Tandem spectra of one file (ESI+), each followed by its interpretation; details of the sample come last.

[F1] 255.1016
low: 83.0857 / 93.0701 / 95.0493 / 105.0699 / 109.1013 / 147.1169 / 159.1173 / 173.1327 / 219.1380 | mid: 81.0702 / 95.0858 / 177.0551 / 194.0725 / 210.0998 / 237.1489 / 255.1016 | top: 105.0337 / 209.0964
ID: Likely Ketoprofen, CC(C(=O)O)c1cccc(C(=O)c2ccccc2)c1 (C16H14O3, [M+H]+). Class: Benzene and substituted derivatives. It comes off at 302 s.
Annotated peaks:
81.0702 = C6H9+
105.0337 = C7H5O+ benzoyl
177.0551 = C10H9O3+ (*C(=O)c1cccc(C(C)C(=O)O)c1)
209.0964 = C15H13O+
255.1016 = precursor
Chance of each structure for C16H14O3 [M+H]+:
Ketoprofen, CC(C(=O)O)c1cccc(C(=O)c2ccccc2)c1, p=72%
not listed, p=28%

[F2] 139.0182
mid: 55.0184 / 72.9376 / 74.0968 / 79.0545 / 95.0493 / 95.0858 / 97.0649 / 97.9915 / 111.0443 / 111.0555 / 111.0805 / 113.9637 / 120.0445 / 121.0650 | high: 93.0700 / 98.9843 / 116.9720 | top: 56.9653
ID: Probably not a sample metabolite as such: calcium adduct ion, CaC4H7N2O+. It comes off at 303 s.

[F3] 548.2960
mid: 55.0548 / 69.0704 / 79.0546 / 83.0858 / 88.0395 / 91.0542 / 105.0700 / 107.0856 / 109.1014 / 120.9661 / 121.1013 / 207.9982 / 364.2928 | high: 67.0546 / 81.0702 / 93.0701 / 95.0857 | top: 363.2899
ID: Best ion formula, uncertain: C26H47NO9P+. Class: Glycerophospholipids. A better scan would help confirm this. It comes off at 304 s.
Annotated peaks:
55.0548 = C4H7+
67.0546 = C5H7+
69.0704 = C5H9+
79.0546 = C6H7+
81.0702 = C6H9+
83.0858 = C6H11+
88.0395 = C3H6NO2+
91.0542 = C7H7+
93.0701 = C7H9+
95.0857 = C7H11+
105.0700 = C8H9+
107.0856 = C8H11+
109.1014 = C8H13+
121.1013 = C9H13+
363.2899 = C23H39O3+

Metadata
Sample origin: Homo sapiens
Mass spectrometer: Q Exactive
Sample: extract: methanol; clinical group: healthy; method: C18 positive ESI, Q Exactive; material: urine
Project: Amerindians UrbanizationGradient
Tags: feces, urine, skin, urban
Accession: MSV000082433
